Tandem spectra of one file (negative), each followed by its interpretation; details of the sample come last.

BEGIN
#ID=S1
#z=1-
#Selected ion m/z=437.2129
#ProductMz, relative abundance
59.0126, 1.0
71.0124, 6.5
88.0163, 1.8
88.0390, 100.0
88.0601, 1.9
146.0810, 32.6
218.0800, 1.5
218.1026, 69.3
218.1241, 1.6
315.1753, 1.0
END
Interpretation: Composition C18H33N2O10-; not identified further. Another ion of the same compound would help confirm this. Eluted at 3.3 min. Energy setting: 35.

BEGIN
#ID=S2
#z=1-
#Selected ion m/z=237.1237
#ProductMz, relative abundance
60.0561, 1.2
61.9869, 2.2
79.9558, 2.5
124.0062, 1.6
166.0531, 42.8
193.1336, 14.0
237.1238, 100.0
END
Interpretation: Tentative composition C12H17N2O3-. This scan alone may not settle the call. Eluted at 3.2 min. Energy setting: 35.

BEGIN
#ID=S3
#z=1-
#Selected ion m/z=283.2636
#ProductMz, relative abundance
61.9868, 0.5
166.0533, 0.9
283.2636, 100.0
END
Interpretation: Composition C18H35O2-; not identified further. This scan alone may not settle the call. Eluted at 3.2 min. Energy setting: 35.

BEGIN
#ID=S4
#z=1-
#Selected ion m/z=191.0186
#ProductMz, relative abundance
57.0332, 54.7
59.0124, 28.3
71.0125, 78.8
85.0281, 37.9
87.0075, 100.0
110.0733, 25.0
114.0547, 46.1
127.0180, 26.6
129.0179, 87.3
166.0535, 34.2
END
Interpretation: Composition C6H7O7-; not identified further. Eluted at 3.2 min. Energy setting: 35.

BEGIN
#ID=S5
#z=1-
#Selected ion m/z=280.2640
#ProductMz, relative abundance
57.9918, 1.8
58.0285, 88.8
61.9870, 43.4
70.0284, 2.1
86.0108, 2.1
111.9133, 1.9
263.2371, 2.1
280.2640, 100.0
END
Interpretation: Tentative composition C18H34NO-. Eluted at 3.2 min. Energy setting: 35.

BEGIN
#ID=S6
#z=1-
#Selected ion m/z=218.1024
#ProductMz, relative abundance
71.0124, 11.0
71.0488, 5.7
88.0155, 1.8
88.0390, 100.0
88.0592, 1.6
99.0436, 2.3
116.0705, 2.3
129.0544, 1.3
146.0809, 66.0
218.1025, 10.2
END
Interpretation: pantothenic acid, CC(C)(CO)C(O)C(=O)NCCC(=O)O; C9H17NO5, [M-H]-. No standard was run. Eluted at 3.1 min. Energy setting: 35.

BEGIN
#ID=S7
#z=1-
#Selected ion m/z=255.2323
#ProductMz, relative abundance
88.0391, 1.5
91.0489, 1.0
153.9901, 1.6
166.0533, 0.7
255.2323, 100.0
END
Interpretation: Composition C16H31O2-; not identified further. Eluted at 3.3 min. Energy setting: 35.

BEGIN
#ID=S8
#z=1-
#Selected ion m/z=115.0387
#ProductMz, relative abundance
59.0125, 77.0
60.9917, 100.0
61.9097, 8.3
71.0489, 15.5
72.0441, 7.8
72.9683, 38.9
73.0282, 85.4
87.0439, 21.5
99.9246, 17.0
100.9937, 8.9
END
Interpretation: Mass differences fit C2H2O to 73.0282. No formula scored well. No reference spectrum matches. The spectrum may be mixed. Eluted at 3.3 min. Energy setting: 35.

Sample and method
Organism: Mus musculus
Acquired on: Thermo Q Exactive Orbitrap
Study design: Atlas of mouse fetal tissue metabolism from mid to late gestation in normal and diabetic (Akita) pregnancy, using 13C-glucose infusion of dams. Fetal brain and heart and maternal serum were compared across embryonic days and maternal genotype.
Health: normal pregnancy (euglycemic)
Treatment: 13C-glucose infusion of dam for 3 hours
Material: fetal brain
Time: embryonic day 10
Genotype: wild type dam
Study: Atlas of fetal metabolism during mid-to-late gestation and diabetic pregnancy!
